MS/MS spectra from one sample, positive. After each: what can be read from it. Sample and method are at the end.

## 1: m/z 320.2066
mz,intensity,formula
81.0713,22,
83.0862,52,C6H11+
95.0871,22,
99.0446,29,
111.0808,43,C7H11O+
123.0819,20,
123.1185,20,
139.0770,21,
143.0947,28,
193.1386,45,
201.1120,999,C10H17O4+
202.1158,141,
260.1535,26,
302.1751,28,
ID: Best ion formula, uncertain: C15H30NO6+. Another ion of the same compound would help confirm this. Estimated probability 0.84. Eluted at 1.9 min.

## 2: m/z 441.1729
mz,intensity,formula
85.0295,10,C4H5O2+
86.0977,10,
89.0602,46,C4H9O2+
97.0299,12,
113.0228,16,C5H5O3+
113.0361,34,
116.0723,12,
117.0184,109,C4H5O4+
133.0860,21,
185.0423,18,C6H10NaO5+
185.0838,12,
201.0400,13,C8H9O6+
203.0551,10,C8H11O6+
204.0765,23,C10H13NaO3+•
239.0693,12,
259.0834,15,
263.0962,12,
441.1725,999,C19H30NaO10+ precursor
ID: Best ion formula, uncertain: C19H30NaO10+. Estimated probability 0.51. Eluted at 1.9 min.
Structure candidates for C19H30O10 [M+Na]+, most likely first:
0.07 COc1cc(CCCO)ccc1OC(CO)COC1OC(CO)C(O)C(O)C1O
0.04 CCC(O)c1ccc(OC(CO)COC2OC(CO)C(O)C(O)C2O)c(OC)c1
0.89 not listed

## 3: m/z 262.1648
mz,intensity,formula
76.0400,505,C2H6NO2+
81.0705,660,C6H9+
86.0606,487,C4H8NO+
90.0555,520,C3H8NO2+
95.0870,343,
106.0866,357,C4H12NO2+
120.0810,300,C8H10N+
123.0807,286,C8H11O+
123.1170,999,C9H15+
132.0656,415,C5H10NO3+
133.1012,527,
151.1117,424,C10H15O+
184.1331,508,C10H18NO2+ loss of C2H6O3
187.1328,416,C10H19O3+ loss of C2H5NO2
198.1490,302,C11H20NO2+ loss of CH2O2 + H2O
226.1434,599,C12H20NO3+ loss of 2 H2O
244.1540,451,C12H22NO4+ loss of H2O
262.1642,614,C12H24NO5+ precursor
ID: C12H24NO5+; most likely C12H23NO5 as [M+H]+. No structure assigned. A better scan would help confirm this. Estimated probability 0.89. Eluted at 1.9 min.

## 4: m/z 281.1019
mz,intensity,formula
81.0340,723,C5H5O+
89.0602,999,C4H9O2+
99.0445,234,C5H7O2+
133.0860,487,
177.1124,177,
181.0854,150,C10H13O3+
191.0731,194,
204.0779,250,C12H12O3+•
209.0802,189,
219.0652,141,C12H11O4+ loss of C2H6O2
220.0727,186,C12H12O4+•
221.0804,546,C12H13O4+ loss of C2H4O2
234.0884,161,C13H14O4+•
235.0957,268,
263.0963,937,
264.0991,177,
265.1427,191,
281.1059,416,
ID: C14H17O6+; most likely C14H16O6 as [M+H]+. No structure assigned. Estimated probability 0.83. Eluted at 1.9 min.

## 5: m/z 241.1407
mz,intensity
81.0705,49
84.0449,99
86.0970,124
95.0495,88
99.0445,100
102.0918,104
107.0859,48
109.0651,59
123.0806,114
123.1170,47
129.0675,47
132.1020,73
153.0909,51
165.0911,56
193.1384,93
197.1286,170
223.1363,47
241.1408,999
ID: Precursor loses CH4S to 193.1384. By mass alone: 132.1020 C6H14NO2+, 102.0918 C5H12NO+. No confident formula. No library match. Eluted at 1.9 min.

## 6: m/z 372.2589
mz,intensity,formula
87.0446,479,C4H7O2+
89.0602,999,C4H9O2+
90.0635,41,
103.0393,155,C4H7O3+
113.0601,31,
131.0703,129,C6H11O3+
133.0860,888,
134.0891,62,
175.0963,49,C8H15O4+
177.1121,242,C8H17O4+
219.1227,68,
221.1382,46,
239.1490,49,C10H23O6+
283.1750,61,C12H27O7+ loss of C4H11NO
307.1758,36,
327.2010,798,C14H31O8+ loss of C2H7N
328.2048,168,
372.2581,120,C16H38NO8+ precursor
ID: C16H38NO8+; most likely C16H34O8 as [M+NH4]+. No structure assigned. Class: Organooxygen compounds. Estimated probability 0.86. Eluted at 1.9 min.
Structure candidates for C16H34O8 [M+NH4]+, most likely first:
0.30 CCOCCOCCOCCOCCOCCOCCOCCO
0.05 CCC(O)COCCOCCOCCOCCOCCOCCO
0.65 not listed

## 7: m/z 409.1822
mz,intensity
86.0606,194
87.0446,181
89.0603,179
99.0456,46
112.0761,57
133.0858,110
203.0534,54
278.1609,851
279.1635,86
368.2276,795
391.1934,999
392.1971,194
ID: By mass alone: 112.0761 C6H10NO+, 89.0603 C4H9O2+, 87.0446 C4H7O2+, 86.0606 C4H8NO+. No confident formula. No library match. Eluted at 1.9 min.

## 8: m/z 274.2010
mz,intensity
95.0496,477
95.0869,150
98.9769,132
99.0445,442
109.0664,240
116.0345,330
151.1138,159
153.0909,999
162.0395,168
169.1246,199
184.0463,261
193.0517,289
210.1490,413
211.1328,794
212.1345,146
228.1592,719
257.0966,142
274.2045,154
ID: Best ion formula, uncertain: C14H28NO4+. A better scan would help confirm this. Eluted at 2.0 min.

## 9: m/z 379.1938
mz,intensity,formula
99.0436,21,
107.0851,21,
121.0399,29,
139.0499,30,
347.1674,999,C21H20FN4+ loss of CH4O
348.1709,185,
349.1725,24,
363.1520,23,
379.1934,861,C22H24FN4O+ precursor
ID: Best ion formula, uncertain: C22H24FN4O+. Estimated probability 0.56. Eluted at 2.0 min.

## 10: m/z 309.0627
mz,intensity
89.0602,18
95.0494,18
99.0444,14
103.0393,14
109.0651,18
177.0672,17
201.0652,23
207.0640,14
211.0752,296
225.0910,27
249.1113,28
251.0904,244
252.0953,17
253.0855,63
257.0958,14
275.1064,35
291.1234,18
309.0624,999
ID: Best ion formula, uncertain: C9H20NaO6P2+. Another ion of the same compound would help confirm this. Eluted at 2.0 min.

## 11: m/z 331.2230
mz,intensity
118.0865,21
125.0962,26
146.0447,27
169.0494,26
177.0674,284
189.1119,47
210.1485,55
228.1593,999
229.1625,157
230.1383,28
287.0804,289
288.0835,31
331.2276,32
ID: Candidate ion formulas, none certain: C16H31N2O5+, score 0.18. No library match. Eluted at 2.0 min.

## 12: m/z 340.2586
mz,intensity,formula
87.0446,70,C4H7O2+
89.0602,154,
96.0812,235,C6H10N+
103.0393,62,C4H7O3+
103.0757,89,C5H11O2+
113.1075,109,C6H13N2+
114.0916,247,C6H12NO+
133.0861,130,
139.0501,74,C6H7N2O2+
147.1018,57,C7H15O3+
209.1647,533,C12H21N2O+
210.1681,86,
226.1911,72,C12H24N3O+
227.1751,241,C12H23N2O2+
297.1903,125,
322.2485,999,C18H32N3O2+ loss of H2O
323.2517,244,
340.2591,975,C18H34N3O3+ precursor
ID: [M+H]+ of C18H33N3O3, probably O=C1CCCCCNC(=O)CCCCCNC(=O)CCCCCN1. Estimated probability 0.70. Eluted at 2.0 min.
Structure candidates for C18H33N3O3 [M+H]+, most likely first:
0.70 O=C1CCCCCNC(=O)CCCCCNC(=O)CCCCCN1
0.30 not listed

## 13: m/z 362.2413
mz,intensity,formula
93.0713,16,
95.0506,28,
97.0663,19,
109.0664,20,
116.0720,16,
123.0444,51,C7H7O2+
123.0821,21,
131.0492,30,C9H7O+
137.0600,29,C8H9O2+
151.0389,35,C8H7O3+
162.0676,83,C10H10O2+•
163.0409,18,
163.0772,27,
165.0546,37,C9H9O3+
165.0934,21,
167.0705,39,C9H11O3+
313.1124,32,
362.2411,999,C18H33N3NaO3+ precursor
ID: Best ion formula, uncertain: C18H33N3NaO3+. Another ion of the same compound would help confirm this. Estimated probability 0.65. Eluted at 2.0 min.

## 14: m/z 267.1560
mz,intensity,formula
89.0602,436,C4H9O2+
93.0703,199,C7H9+
99.0445,417,C5H7O2+
101.0601,233,C5H9O2+
107.0859,202,C8H11+
109.0651,206,C7H9O+
123.0806,360,C8H11O+
125.0599,278,C7H9O2+
141.0909,267,C8H13O2+
149.0960,275,C10H13O+
167.1066,268,C10H15O2+
173.0961,207,
189.1303,227,
191.1095,343,
209.1172,999,
231.1378,207,
249.1526,459,
251.0955,384,
ID: Best ion formula, uncertain: C13H24NaO4+. This spectrum alone may not be enough to confirm it. Estimated probability 0.58. Eluted at 2.0 min.

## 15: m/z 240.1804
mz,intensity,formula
89.0602,54,C4H9O2+ (*COCCOC)
95.0496,57,C6H7O+
95.0860,42,C7H11+
99.0445,103,C5H7O2+
103.0757,999,C5H11O2+ (*CCOCCOC)
104.0791,68,
109.0651,42,C7H9O+
111.0807,91,C7H11O+
123.0807,51,C8H11O+
135.0804,52,
147.1015,175,C7H15O3+ (*CCOCCOCCOC)
155.1067,83,C9H15O2+ loss of CH11NO3
163.1117,64,
177.0909,49,
181.0882,61,
205.1255,50,
223.1356,70,
223.1571,128,
ID: [M+NH4]+ of C10H22O5, probably Tetraglyme, COCCOCCOCCOCCOC. Class: Organooxygen compounds. Estimated probability 0.86. Eluted at 2.0 min.
Structure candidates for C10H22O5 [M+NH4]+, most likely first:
0.86 Tetraglyme, COCCOCCOCCOCCOC
0.14 not listed

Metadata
Listed for the study as a whole: Homo sapiens, environmental samples
Instrument: Orbitrap (Q-Exactive)
Study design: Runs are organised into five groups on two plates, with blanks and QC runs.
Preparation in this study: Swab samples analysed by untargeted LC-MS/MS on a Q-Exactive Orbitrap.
Material: swab
